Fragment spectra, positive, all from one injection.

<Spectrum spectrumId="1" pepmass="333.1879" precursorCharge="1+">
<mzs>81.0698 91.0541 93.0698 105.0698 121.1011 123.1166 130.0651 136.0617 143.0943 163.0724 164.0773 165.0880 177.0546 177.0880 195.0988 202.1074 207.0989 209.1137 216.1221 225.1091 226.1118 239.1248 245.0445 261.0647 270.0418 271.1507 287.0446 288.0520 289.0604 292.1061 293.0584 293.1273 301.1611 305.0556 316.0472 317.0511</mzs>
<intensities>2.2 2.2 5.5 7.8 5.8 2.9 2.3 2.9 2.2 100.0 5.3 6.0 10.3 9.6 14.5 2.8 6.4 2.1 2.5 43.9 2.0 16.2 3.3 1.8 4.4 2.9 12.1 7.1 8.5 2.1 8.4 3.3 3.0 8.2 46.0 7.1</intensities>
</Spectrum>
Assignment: Ion formula probably C12H25N6O5+. Confidence 0.59. Observed at 3.6 min.
Assigned peaks: 93.0698 C7H9+; 105.0698 C8H9+; 163.0724 C6H7N6+; 165.0880 C6H9N6+; 177.0880 C7H9N6+; 239.1248 C9H15N6O2+ (C3H10O3 lost)

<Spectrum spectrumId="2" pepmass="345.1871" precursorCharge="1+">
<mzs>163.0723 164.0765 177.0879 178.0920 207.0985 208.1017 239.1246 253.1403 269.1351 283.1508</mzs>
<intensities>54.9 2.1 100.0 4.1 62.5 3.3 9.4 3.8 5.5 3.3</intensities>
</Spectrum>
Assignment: No confident match or formula. Observed at 3.8 min.

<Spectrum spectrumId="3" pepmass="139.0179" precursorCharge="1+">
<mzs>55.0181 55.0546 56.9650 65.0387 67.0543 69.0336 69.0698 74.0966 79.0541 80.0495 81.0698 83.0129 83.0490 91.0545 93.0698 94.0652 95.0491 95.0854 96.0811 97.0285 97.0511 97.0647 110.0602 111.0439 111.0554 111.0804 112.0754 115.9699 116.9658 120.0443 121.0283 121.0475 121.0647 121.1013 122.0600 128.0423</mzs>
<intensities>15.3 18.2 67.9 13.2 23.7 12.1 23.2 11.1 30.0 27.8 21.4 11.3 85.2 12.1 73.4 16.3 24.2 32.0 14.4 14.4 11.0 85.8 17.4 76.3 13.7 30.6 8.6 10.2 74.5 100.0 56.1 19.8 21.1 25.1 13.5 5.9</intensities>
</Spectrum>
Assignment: Low-mass fragments fit 65.0387 C5H5+, 55.0546 C4H7+. Observed at 3.6 min.

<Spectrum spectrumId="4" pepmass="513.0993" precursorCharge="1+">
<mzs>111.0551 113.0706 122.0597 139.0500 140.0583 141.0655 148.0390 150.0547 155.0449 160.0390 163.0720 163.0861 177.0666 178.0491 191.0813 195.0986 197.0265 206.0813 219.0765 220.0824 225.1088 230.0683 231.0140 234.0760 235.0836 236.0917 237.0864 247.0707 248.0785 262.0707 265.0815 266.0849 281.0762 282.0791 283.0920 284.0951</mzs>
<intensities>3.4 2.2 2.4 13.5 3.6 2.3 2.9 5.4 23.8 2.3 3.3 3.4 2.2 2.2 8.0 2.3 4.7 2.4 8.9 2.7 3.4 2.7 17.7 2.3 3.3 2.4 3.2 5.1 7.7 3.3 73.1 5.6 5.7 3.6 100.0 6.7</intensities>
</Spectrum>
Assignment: Ion C21H25N2O9S2+, likely [M+H]+ of C21H24N2O9S2; structure open. Confidence 0.78. Observed at 3.6 min.
Ranked candidates for C21H24N2O9S2 [M+H]+: Pretrichodermamide F, COc1ccc(C2SSC34CC5(O)C(O)C=CC(O)C5ON3C(=O)C2N(C)C4=O)c(O)c1OC, p=21%; none of these, p=79%
Assigned peaks: 139.0500 C6H7N2O2+; 150.0547 C8H8NO2+; 155.0449 C6H7N2O3+; 191.0813 C10H11N2O2+; 197.0265 C9H9O3S+; 219.0765 C11H11N2O3+; 247.0707 C12H11N2O4+

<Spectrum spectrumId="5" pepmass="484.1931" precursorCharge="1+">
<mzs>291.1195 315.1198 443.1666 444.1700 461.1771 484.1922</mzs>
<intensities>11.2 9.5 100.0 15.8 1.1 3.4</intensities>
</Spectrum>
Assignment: Ranked ion formulas (unconfirmed): C30H30NO3S+ 0.55; C24H31NNaO8+ 0.18. The first would be C30H29NO3S as [M+H]+. If C30H30NO3S+: assigned ions: 443.1666 C28H27O3S+, 315.1198 C22H19S+, 291.1195 C20H19S+. Observed at 3.9 min.

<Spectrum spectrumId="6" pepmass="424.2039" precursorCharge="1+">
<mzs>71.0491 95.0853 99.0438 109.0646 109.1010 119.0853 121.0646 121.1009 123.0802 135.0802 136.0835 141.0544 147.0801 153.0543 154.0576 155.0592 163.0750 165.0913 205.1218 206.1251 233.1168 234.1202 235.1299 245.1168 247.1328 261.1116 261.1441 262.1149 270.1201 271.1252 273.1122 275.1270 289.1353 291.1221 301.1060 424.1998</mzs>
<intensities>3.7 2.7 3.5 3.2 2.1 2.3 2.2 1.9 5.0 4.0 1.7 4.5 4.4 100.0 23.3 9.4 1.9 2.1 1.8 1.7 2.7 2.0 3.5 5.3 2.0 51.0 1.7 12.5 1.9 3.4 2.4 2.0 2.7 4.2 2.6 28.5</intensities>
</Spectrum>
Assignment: Low-mass fragments fit 153.0543 C8H9O3+, 123.0802 C8H11O+. Observed at 4.1 min.

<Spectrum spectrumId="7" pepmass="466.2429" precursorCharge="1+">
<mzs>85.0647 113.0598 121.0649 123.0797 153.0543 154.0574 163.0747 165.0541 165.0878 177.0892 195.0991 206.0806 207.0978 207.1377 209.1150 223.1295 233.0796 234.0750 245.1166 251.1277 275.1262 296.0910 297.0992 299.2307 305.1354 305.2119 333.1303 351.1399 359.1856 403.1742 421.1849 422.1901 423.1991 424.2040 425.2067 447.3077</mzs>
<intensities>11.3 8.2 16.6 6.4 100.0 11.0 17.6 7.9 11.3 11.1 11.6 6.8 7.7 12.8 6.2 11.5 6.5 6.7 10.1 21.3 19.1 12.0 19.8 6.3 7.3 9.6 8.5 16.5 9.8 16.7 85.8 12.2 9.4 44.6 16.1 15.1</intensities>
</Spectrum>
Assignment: Ion formula probably C24H36NO8+. Confidence 0.57. Observed at 3.9 min.
Assigned peaks: 85.0647 C5H9O+; 113.0598 C6H9O2+; 121.0649 C8H9O+; 123.0797 C8H11O+; 153.0543 C8H9O3+; 163.0747 C10H11O2+; 165.0541 C9H9O3+; 206.0806 C11H12NO3+; 207.1377 C13H19O2+; 233.0796 C13H13O4+; 234.0750 C12H12NO4+; 245.1166 C15H17O3+; 251.1277 C14H19O4+; 359.1856 C21H27O5+; 403.1742 C22H27O7+ (C2H9NO lost); 421.1849 C22H29O8+ (C2H7N lost)

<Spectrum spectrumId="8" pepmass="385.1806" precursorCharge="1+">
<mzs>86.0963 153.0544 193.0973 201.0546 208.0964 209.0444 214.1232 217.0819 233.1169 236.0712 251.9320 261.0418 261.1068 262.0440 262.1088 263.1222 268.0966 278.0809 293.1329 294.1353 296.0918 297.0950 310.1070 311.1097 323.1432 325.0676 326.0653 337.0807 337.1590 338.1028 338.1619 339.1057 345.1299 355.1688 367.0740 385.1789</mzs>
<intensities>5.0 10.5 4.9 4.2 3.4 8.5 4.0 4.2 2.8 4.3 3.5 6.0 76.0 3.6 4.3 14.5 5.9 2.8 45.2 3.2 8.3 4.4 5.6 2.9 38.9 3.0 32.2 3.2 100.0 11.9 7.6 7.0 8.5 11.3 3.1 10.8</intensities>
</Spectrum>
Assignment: Ion C13H26N6NaO6+, likely [M+Na]+ of C13H26N6O6; structure open. A better scan would help confirm this. Confidence 0.78. Observed at 3.6 min.
Ranked candidates for C13H26N6O6 [M+Na]+: COCN(CO)c1nc(N(CO)COC)nc(N(COC)COC)n1, p=38%; COCN(COC)c1nc(N(CO)CO)nc(N(COC)COC)n1, p=7%; none of these, p=55%
Assigned peaks: 86.0963 C5H12N+; 153.0544 C8H9O3+; 193.0973 C10H13N2O2+; 217.0819 C8H13N2O5+; 261.1068 C10H17N2O6+; 263.1222 C9H16N6NaO2+; 293.1329 C10H18N6NaO3+ (C3H8O3 lost); 323.1432 C11H20N6NaO4+ (C2H6O2 lost); 337.1590 C12H22N6NaO4+ (CH4O2 lost); 355.1688 C12H24N6NaO5+ (CH2O lost); 385.1789 C13H26N6NaO6+ precursor

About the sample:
Species named by the depositors: Alternaria
Instrument: Q Exactive
Study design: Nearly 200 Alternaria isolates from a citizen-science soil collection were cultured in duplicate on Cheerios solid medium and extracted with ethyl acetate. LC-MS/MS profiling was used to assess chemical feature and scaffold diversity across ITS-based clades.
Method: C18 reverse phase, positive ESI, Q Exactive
Material: fungal culture extract
Time: 3 weeks
Extract: ethyl acetate
Project: Chemical and Genetic Fungal Diversity
Tags: LCMS, ALTERNARIA
Accession: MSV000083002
